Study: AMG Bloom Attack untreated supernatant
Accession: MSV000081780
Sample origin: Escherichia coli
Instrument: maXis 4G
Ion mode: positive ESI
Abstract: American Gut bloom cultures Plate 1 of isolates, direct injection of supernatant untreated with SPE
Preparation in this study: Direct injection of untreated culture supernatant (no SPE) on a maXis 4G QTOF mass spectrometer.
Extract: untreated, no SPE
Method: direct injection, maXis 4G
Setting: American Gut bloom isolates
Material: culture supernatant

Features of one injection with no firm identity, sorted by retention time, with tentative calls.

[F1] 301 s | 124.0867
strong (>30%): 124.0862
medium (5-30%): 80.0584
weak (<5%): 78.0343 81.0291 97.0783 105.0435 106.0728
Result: Ion formula C6H10N3+; adduct and structure open. This scan alone may not settle the call.

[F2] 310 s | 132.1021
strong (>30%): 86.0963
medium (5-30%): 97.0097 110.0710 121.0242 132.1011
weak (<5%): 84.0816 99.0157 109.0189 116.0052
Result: Ion C6H14NO2+, likely [M+H]+ of C6H13NO2; structure open. Class: Carboxylic acids and derivatives. This scan alone may not settle the call.
Annotated peaks: 84.0816 C5H10N+ | 86.0963 C5H12N+ | 132.1011 C6H14NO2+ (precursor)
Ranked candidates for C6H13NO2 [M+H]+: Isoleucine, CCC(C)C(N)C(=O)O: 27% | Leucine, CC(C)CC(N)C(=O)O: 4% | not listed: 69%

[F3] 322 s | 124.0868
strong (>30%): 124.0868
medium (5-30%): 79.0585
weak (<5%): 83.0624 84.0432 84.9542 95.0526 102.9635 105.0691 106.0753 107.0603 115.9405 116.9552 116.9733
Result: Ion formula probably C6H10N3+. This scan alone may not settle the call.

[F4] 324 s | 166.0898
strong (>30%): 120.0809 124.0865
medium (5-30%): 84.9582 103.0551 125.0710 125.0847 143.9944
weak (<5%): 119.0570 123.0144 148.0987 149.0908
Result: Not annotated.

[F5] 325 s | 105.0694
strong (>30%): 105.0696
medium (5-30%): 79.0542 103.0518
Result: Ion formula C8H9+; adduct and structure open. This scan alone may not settle the call.

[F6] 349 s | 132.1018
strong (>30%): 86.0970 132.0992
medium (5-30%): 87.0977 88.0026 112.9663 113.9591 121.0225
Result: [M+H]+ of C6H13NO2; a weak lead is Leucine, CC(C)CC(N)C(=O)O or something close to it. Class: Carboxylic acids and derivatives. This scan alone may not settle the call.
Annotated peaks: 86.0970 C5H12N+
Ranked candidates for C6H13NO2 [M+H]+: Leucine, CC(C)CC(N)C(=O)O: 57% | Isoleucine, CCC(C)C(N)C(=O)O: 6% | not listed: 37%

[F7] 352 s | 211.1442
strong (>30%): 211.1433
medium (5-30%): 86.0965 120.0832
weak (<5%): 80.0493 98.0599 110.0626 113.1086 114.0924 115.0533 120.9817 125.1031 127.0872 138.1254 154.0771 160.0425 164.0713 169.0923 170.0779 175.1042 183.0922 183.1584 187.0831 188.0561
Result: Ion C11H19N2O2+, likely [M+H]+ of C11H18N2O2; structure open.

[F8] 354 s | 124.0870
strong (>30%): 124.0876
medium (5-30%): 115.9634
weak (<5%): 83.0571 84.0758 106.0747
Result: Ion formula probably C6H10N3+.
